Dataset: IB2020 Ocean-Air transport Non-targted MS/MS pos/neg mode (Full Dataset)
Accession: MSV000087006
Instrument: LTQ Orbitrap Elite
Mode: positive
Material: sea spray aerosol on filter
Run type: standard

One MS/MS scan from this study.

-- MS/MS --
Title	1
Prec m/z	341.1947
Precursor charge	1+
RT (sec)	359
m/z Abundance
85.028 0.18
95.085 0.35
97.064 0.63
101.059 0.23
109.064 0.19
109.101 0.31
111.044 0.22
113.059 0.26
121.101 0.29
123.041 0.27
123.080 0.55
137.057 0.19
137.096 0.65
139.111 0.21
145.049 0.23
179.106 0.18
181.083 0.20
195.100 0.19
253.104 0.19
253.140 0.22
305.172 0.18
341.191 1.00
Losses from the precursor: 2 H2O to 305.172. Small ions: 121.101 C9H13+, 109.101 C8H13+, 95.085 C7H11+, 85.028 C4H5O2+.
